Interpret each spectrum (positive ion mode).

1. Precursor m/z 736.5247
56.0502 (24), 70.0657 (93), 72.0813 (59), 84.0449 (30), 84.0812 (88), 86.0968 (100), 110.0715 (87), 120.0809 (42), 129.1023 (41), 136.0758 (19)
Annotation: Fragments with one fitting formula: 120.0809 C8H10N+, 86.0968 C5H12N+, 84.0812 C5H10N+, 84.0449 C4H6NO+, 72.0813 C4H10N+, 70.0657 C4H8N+, 56.0502 C3H6N+. Often a marker: 120.0809 (phenylalanine immonium), 84.0812 (lysine or pipecolate immonium), 84.0449 (glutamate or glutamine fragment); isomers are possible. Formula: undetermined. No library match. It comes off at 158 s.

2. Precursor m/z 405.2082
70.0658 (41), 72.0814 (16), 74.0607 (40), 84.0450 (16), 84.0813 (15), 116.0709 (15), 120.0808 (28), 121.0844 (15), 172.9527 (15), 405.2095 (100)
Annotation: Fragments with one fitting formula: 120.0808 C8H10N+, 116.0709 C5H10NO2+, 84.0813 C5H10N+, 84.0450 C4H6NO+, 74.0607 C3H8NO+, 72.0814 C4H10N+, 70.0658 C4H8N+. Often a marker: 120.0808 (phenylalanine immonium), 84.0813 (lysine or pipecolate immonium), 84.0450 (glutamate or glutamine fragment); isomers are possible. Formula: undetermined. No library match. It comes off at 29 s.

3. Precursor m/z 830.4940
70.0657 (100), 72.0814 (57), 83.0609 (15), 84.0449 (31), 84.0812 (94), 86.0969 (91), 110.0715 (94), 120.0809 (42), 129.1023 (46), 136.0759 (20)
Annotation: Fragments with one fitting formula: 120.0809 C8H10N+, 86.0969 C5H12N+, 84.0812 C5H10N+, 84.0449 C4H6NO+, 83.0609 C4H7N2+, 72.0814 C4H10N+, 70.0657 C4H8N+. Often a marker: 120.0809 (phenylalanine immonium), 86.0969 (leucine or isoleucine immonium), 84.0812 (lysine or pipecolate immonium); isomers are possible. Formula: undetermined. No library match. It comes off at 148 s.

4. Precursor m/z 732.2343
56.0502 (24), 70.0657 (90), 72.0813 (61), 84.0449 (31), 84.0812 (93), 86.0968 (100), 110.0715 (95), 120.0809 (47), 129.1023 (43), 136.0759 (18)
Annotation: Fragments with one fitting formula: 120.0809 C8H10N+, 86.0968 C5H12N+, 84.0812 C5H10N+, 84.0449 C4H6NO+, 72.0813 C4H10N+, 70.0657 C4H8N+, 56.0502 C3H6N+. Often a marker: 120.0809 (phenylalanine immonium), 84.0812 (lysine or pipecolate immonium), 84.0449 (glutamate or glutamine fragment); isomers are possible. Formula: undetermined. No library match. It comes off at 157 s.

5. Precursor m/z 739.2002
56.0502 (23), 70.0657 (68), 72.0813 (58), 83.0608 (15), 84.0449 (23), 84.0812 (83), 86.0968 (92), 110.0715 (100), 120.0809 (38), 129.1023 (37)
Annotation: Fragments with one fitting formula: 120.0809 C8H10N+, 86.0968 C5H12N+, 84.0812 C5H10N+, 84.0449 C4H6NO+, 83.0608 C4H7N2+, 72.0813 C4H10N+, 70.0657 C4H8N+, 56.0502 C3H6N+. Often a marker: 120.0809 (phenylalanine immonium), 86.0968 (leucine or isoleucine immonium), 84.0812 (lysine or pipecolate immonium); isomers are possible. Formula: undetermined. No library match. It comes off at 149 s.

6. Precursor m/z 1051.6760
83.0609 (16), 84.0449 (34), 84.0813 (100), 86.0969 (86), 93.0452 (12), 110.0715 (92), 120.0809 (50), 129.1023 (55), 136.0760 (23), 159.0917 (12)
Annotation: Fragments with one fitting formula: 159.0917 C10H11N2+, 120.0809 C8H10N+, 93.0452 C5H5N2+, 86.0969 C5H12N+, 84.0813 C5H10N+, 84.0449 C4H6NO+, 83.0609 C4H7N2+. Often a marker: 120.0809 (phenylalanine immonium), 84.0813 (lysine or pipecolate immonium), 84.0449 (glutamate or glutamine fragment); isomers are possible. Formula: undetermined. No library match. It comes off at 152 s.

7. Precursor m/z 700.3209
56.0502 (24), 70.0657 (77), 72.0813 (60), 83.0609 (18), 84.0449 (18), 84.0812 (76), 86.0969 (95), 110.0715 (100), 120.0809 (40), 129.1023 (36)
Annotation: Fragments with one fitting formula: 120.0809 C8H10N+, 86.0969 C5H12N+, 84.0812 C5H10N+, 84.0449 C4H6NO+, 83.0609 C4H7N2+, 72.0813 C4H10N+, 70.0657 C4H8N+, 56.0502 C3H6N+. Often a marker: 120.0809 (phenylalanine immonium), 86.0969 (leucine or isoleucine immonium), 84.0812 (lysine or pipecolate immonium); isomers are possible. Formula: undetermined. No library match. It comes off at 151 s.

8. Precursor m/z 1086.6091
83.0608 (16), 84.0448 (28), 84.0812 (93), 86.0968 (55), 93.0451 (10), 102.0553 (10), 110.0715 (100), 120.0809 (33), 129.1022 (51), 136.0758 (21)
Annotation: Fragments with one fitting formula: 120.0809 C8H10N+, 102.0553 C4H8NO2+, 93.0451 C5H5N2+, 86.0968 C5H12N+, 84.0812 C5H10N+, 84.0448 C4H6NO+, 83.0608 C4H7N2+. Often a marker: 120.0809 (phenylalanine immonium), 86.0968 (leucine or isoleucine immonium), 84.0812 (lysine or pipecolate immonium); isomers are possible. Formula: undetermined. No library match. It comes off at 145 s.

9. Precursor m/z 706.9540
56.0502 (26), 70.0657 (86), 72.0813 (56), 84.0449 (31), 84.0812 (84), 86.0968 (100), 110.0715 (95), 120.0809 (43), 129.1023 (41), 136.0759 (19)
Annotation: Fragments with one fitting formula: 120.0809 C8H10N+, 86.0968 C5H12N+, 84.0812 C5H10N+, 84.0449 C4H6NO+, 72.0813 C4H10N+, 70.0657 C4H8N+, 56.0502 C3H6N+. Often a marker: 120.0809 (phenylalanine immonium), 86.0968 (leucine or isoleucine immonium), 84.0812 (lysine or pipecolate immonium); isomers are possible. Formula: undetermined. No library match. It comes off at 147 s.

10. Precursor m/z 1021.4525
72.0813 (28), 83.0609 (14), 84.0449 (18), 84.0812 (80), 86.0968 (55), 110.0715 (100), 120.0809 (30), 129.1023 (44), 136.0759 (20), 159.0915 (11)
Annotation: Fragments with one fitting formula: 159.0915 C10H11N2+, 120.0809 C8H10N+, 86.0968 C5H12N+, 84.0812 C5H10N+, 84.0449 C4H6NO+, 83.0609 C4H7N2+, 72.0813 C4H10N+. Often a marker: 120.0809 (phenylalanine immonium), 86.0968 (leucine or isoleucine immonium), 84.0812 (lysine or pipecolate immonium); isomers are possible. Formula: undetermined. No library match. It comes off at 144 s.

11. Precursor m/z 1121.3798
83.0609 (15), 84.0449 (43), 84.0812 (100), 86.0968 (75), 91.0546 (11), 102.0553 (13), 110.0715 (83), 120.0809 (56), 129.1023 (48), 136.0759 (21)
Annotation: Fragments with one fitting formula: 120.0809 C8H10N+, 102.0553 C4H8NO2+, 91.0546 C7H7+, 86.0968 C5H12N+, 84.0812 C5H10N+, 84.0449 C4H6NO+, 83.0609 C4H7N2+. Often a marker: 120.0809 (phenylalanine immonium), 86.0968 (leucine or isoleucine immonium), 84.0812 (lysine or pipecolate immonium); isomers are possible. Formula: undetermined. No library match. It comes off at 150 s.

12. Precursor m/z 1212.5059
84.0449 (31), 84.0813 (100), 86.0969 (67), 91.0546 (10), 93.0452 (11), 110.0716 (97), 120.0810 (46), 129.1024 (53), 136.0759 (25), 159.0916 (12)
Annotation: Fragments with one fitting formula: 159.0916 C10H11N2+, 120.0810 C8H10N+, 93.0452 C5H5N2+, 91.0546 C7H7+, 86.0969 C5H12N+, 84.0813 C5H10N+, 84.0449 C4H6NO+. Often a marker: 120.0810 (phenylalanine immonium), 84.0813 (lysine or pipecolate immonium), 84.0449 (glutamate or glutamine fragment); isomers are possible. Formula: undetermined. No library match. It comes off at 152 s.

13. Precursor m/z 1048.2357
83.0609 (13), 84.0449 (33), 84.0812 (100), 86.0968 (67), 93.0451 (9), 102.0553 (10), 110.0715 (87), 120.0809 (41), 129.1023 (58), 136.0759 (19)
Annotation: Fragments with one fitting formula: 120.0809 C8H10N+, 102.0553 C4H8NO2+, 93.0451 C5H5N2+, 86.0968 C5H12N+, 84.0812 C5H10N+, 84.0449 C4H6NO+, 83.0609 C4H7N2+. Often a marker: 120.0809 (phenylalanine immonium), 86.0968 (leucine or isoleucine immonium), 84.0812 (lysine or pipecolate immonium); isomers are possible. Formula: undetermined. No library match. It comes off at 146 s.

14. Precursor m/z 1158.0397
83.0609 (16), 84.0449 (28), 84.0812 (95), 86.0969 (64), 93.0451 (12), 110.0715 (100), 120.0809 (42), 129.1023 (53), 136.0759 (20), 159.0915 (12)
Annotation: Fragments with one fitting formula: 159.0915 C10H11N2+, 120.0809 C8H10N+, 93.0451 C5H5N2+, 86.0969 C5H12N+, 84.0812 C5H10N+, 84.0449 C4H6NO+, 83.0609 C4H7N2+. Often a marker: 120.0809 (phenylalanine immonium), 86.0969 (leucine or isoleucine immonium), 84.0812 (lysine or pipecolate immonium); isomers are possible. Formula: undetermined. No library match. It comes off at 150 s.

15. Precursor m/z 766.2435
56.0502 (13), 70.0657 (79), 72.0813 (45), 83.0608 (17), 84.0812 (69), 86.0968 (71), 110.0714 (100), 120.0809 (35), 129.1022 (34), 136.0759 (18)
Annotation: Fragments with one fitting formula: 120.0809 C8H10N+, 86.0968 C5H12N+, 84.0812 C5H10N+, 83.0608 C4H7N2+, 72.0813 C4H10N+, 70.0657 C4H8N+, 56.0502 C3H6N+. Often a marker: 120.0809 (phenylalanine immonium), 86.0968 (leucine or isoleucine immonium), 84.0812 (lysine or pipecolate immonium); isomers are possible. Formula: undetermined. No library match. It comes off at 144 s.

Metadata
Species: Golden Syrian hamster
MS platform: Q Exactive Plus
Study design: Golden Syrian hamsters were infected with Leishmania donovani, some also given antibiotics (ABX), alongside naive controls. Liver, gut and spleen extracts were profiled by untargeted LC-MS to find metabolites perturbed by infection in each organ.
Health: infected with Leishmania donovani
Material: spleen
Treatment: antibiotics
Method: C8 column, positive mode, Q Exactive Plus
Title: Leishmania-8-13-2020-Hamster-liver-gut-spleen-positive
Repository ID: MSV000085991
